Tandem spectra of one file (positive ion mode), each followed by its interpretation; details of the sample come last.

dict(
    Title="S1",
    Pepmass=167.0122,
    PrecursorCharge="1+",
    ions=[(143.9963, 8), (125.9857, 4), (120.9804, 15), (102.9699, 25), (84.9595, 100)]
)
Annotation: Reads as inorganic or metal-containing ion. Retention 6.9 min.

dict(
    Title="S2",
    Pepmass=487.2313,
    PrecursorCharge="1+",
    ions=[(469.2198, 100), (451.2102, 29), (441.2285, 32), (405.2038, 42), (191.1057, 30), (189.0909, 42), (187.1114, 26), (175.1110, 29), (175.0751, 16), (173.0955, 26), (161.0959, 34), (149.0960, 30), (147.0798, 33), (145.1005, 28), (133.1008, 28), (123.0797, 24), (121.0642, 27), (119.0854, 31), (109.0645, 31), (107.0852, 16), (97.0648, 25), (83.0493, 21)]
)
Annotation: Best ion formula, uncertain: C27H35O8+. Retention 7.0 min.
Peaks:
- 83.0493 C5H7O+
- 97.0648 C6H9O+
- 107.0852 C8H11+
- 109.0645 C7H9O+
- 119.0854 C9H11+
- 121.0642 C8H9O+
- 123.0797 C8H11O+
- 133.1008 C10H13+
- 145.1005 C11H13+
- 147.0798 C10H11O+
- 149.0960 C10H13O+
- 161.0959 C11H13O+
- 173.0955 C12H13O+
- 175.0751 C11H11O2+
- 175.1110 C12H15O+
- 187.1114 C13H15O+
- 189.0909 C12H13O2+
- 191.1057 C12H15O2+
- 405.2038 C26H29O4+ loss of CH6O4
- 451.2102 C27H31O6+ loss of 2 H2O
- 469.2198 C27H33O7+ loss of H2O

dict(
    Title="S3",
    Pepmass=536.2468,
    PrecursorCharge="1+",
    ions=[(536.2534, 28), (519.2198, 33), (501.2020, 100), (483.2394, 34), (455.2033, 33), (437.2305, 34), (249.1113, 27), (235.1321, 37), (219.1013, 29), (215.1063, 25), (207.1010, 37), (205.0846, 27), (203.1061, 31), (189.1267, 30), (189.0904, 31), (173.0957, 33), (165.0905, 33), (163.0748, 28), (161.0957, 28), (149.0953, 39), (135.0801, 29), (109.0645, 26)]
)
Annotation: Best ion formula, uncertain: C27H38NO10+. Retention 6.9 min.
Candidates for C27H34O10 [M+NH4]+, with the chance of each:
- COC(=O)C(O)C1C2(C)CC3(O)C4C(OC56CC(=O)OC(c7ccoc7)C5(C)CCC(C13C)C46O)C2O 29%
- CC(=O)OC1C=C(C2OC(=O)C3OC34C2(C)CCC2C4(C)C(=O)CC3C(C)(C)OC(C)(O)C32C)C(=O)O1 4%
- COC(=O)CC1OC(C)(C)C2CC(=O)C3(C)C(CCC4(C)C(C5=CC(=O)OC5O)OC(=O)C5OC543)C12C 3%
- other 64%
Peaks:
- 109.0645 C7H9O+
- 135.0801 C9H11O+
- 149.0953 C10H13O+
- 161.0957 C11H13O+
- 163.0748 C10H11O2+
- 165.0905 C10H13O2+
- 173.0957 C12H13O+
- 189.0904 C12H13O2+
- 189.1267 C13H17O+
- 203.1061 C13H15O2+
- 205.0846 C12H13O3+
- 207.1010 C12H15O3+
- 215.1063 C14H15O2+
- 219.1013 C13H15O3+
- 235.1321 C14H19O3+
- 249.1113 C14H17O4+
- 455.2033 C26H31O7+ loss of CH7NO3
- 519.2198 C27H35O10+ loss of NH3

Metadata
Source given for the study: environmental samples
Acquired on: Q Exactive
Study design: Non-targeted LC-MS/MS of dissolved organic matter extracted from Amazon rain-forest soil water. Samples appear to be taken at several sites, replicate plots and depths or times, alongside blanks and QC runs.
Material: soil dissolved organic matter
Method: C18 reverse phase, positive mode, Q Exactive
Setting: Amazon rain-forest soil
Extract: solid phase extraction (PPL), methanol
Data set: Soil DOM
Repository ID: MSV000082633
